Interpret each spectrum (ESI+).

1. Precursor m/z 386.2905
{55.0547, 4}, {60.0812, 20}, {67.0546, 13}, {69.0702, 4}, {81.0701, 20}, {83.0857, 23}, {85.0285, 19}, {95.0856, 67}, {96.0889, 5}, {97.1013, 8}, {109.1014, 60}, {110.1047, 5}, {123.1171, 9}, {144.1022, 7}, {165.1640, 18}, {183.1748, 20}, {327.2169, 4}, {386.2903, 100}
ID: Ion C21H40NO5+, likely [M+H]+ of C21H39NO5; structure open. RT 4.3 min.
Assigned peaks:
  386.2903 precursor
  327.2169 C18H31O5+ (loss of C3H9N)
  183.1748 C12H23O+
  165.1640 C12H21+
  144.1022 C7H14NO2+
  123.1171 C9H15+
  109.1014 C8H13+
  97.1013 C7H13+
  95.0856 C7H11+
  85.0285 C4H5O2+
  83.0857 C6H11+
  81.0701 C6H9+
  69.0702 C5H9+
  67.0546 C5H7+
  60.0812 C3H10N+
  55.0547 C4H7+

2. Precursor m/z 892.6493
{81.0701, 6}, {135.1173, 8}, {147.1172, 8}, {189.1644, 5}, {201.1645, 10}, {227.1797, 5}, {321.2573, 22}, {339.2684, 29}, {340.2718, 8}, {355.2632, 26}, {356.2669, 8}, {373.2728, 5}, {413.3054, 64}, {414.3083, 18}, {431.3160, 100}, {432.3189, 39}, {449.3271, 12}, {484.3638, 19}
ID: Low-mass fragments fit 147.1172 C11H15+, 135.1173 C10H15+, 81.0701 C6H9+. RT 4.5 min.

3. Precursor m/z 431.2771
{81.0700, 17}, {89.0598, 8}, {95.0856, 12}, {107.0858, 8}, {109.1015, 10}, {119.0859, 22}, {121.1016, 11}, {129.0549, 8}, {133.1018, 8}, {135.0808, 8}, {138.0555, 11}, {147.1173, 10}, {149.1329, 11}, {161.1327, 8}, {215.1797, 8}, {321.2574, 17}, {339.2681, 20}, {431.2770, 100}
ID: Tentatively cholic acid, CC(CCC(=O)O)C1CCC2C3C(O)CC4CC(O)CCC4(C)C3CC(O)C12C or a related isomer (C24H40O5, [M+Na]+). Likely class: Steroids and steroid derivatives. RT 4.6 min.
Assigned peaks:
  431.2770 precursor
  339.2681 C24H35O+ (loss of H5NaO4)
  215.1797 C16H23+
  161.1327 C12H17+
  149.1329 C11H17+
  147.1173 C11H15+
  135.0808 C9H11O+
  133.1018 C10H13+
  129.0549 C6H9O3+
  121.1016 C9H13+
  119.0859 C9H11+
  109.1015 C8H13+
  107.0858 C8H11+
  95.0856 C7H11+
  81.0700 C6H9+
Candidates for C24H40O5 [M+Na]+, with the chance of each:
  cholic acid, CC(CCC(=O)O)C1CCC2C3C(O)CC4CC(O)CCC4(C)C3CC(O)C12C, p=9%
  avicholic acid, CC(CCC(=O)O)C1C(O)CC2C3C(O)CC4CC(O)CCC4(C)C3CCC21C, p=6%
  6a,12a-Dihydroxylithocholic acid, CC(CCC(=O)O)C1CCC2C3CC(O)C4CC(O)CCC4(C)C3CC(O)C12C, p=5%
  CC(CCC(=O)O)C1CCC2C3C(O)CC4CC(O)CCC4(C)C3C(O)CC12C, p=3%
  not listed, p=77%

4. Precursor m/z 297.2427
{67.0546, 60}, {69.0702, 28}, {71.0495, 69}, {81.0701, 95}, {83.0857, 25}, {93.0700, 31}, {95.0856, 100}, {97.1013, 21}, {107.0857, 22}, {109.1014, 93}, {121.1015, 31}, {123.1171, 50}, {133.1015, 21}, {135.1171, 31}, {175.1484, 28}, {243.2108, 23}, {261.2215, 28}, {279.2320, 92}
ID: Tentatively the lipid FA 18:1;O2 (C18H34O4, [M+H-H2O]+). RT 4.6 min.
Assigned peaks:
  279.2320 C18H31O2+ (loss of H2O)
  261.2215 C18H29O+ (loss of 2 H2O)
  243.2108 C18H27+ (loss of 3 H2O)
  135.1171 C10H15+
  133.1015 C10H13+
  123.1171 C9H15+
  121.1015 C9H13+
  109.1014 C8H13+
  107.0857 C8H11+
  97.1013 C7H13+
  95.0856 C7H11+
  93.0700 C7H9+
  83.0857 C6H11+
  81.0701 C6H9+
  71.0495 C4H7O+
  69.0702 C5H9+
  67.0546 C5H7+

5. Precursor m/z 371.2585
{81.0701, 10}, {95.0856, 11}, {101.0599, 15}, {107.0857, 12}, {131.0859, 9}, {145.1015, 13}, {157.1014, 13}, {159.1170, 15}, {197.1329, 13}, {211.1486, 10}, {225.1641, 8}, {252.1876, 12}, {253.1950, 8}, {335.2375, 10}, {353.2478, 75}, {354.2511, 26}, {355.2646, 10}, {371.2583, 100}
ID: Ion C24H35O3+, likely [M+H-2H2O]+ of C24H38O5; structure open. Likely class: Steroids and steroid derivatives. RT 4.1 min.
Assigned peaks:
  371.2583 precursor
  353.2478 C24H33O2+ (loss of H2O)
  335.2375 C24H31O+ (loss of 2 H2O)
  253.1950 C19H25+
  252.1876 C19H24+•
  225.1641 C17H21+
  211.1486 C16H19+
  197.1329 C15H17+
  159.1170 C12H15+
  157.1014 C12H13+
  145.1015 C11H13+
  131.0859 C10H11+
  107.0857 C8H11+
  101.0599 C5H9O2+
  95.0856 C7H11+
  81.0701 C6H9+

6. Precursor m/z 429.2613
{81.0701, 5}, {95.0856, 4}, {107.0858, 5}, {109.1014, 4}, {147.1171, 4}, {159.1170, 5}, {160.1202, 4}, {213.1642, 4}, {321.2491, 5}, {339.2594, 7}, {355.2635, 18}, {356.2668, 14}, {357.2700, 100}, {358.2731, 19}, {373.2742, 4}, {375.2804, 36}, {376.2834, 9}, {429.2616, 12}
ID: Ion C24H38NaO5+, likely [M+Na]+ of C24H38O5; structure open. Some main peaks are unassigned, so the spectrum may be mixed. RT 4.2 min.

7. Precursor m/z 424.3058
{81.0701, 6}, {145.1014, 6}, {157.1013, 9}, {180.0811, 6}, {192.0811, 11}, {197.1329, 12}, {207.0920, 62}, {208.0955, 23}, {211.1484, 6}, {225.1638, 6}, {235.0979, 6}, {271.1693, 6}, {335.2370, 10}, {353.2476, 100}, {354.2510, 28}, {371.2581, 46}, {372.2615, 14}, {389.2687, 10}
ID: Ion C24H42NO5+, likely [M+NH4]+ of C24H38O5; structure open. Likely class: Steroids and steroid derivatives. RT 4.2 min.
Assigned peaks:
  389.2687 C24H37O4+ (loss of H2O + NH3)
  371.2581 C24H35O3+ (loss of 2 H2O + NH3)
  353.2476 C24H33O2+ (loss of H9NO3)
  335.2370 C24H31O+ (loss of H11NO4)
  225.1638 C17H21+
  211.1484 C16H19+
  197.1329 C15H17+
  192.0811 C14H10N+
  180.0811 C13H10N+
  157.1013 C12H13+
  145.1014 C11H13+
  81.0701 C6H9+
Candidates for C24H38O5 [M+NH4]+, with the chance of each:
  7-Ketodeoxycholic acid, CC(CCC(=O)O)C1CCC2C3C(=O)CC4CC(O)CCC4(C)C3CC(O)C12C, p=30%
  not listed, p=70%

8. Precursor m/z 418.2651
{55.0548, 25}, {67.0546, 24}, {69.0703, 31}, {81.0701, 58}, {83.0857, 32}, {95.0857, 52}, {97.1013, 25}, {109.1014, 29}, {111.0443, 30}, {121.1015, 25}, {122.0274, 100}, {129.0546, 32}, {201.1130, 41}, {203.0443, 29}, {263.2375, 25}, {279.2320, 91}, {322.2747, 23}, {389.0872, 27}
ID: Low-mass fragments fit 129.0546 C6H9O3+, 121.1015 C9H13+, 111.0443 C6H7O2+, 109.1014 C8H13+, 97.1013 C7H13+, 95.0857 C7H11+, 83.0857 C6H11+, 81.0701 C6H9+, 69.0703 C5H9+, 67.0546 C5H7+, 55.0548 C4H7+. RT 4.1 min.

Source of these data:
Organism: Homo sapiens
Acquired on: Q Exactive
Preparation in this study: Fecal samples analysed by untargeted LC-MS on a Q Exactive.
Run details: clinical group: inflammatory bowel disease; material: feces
Dataset: IBD Stool Samples Metabolomics
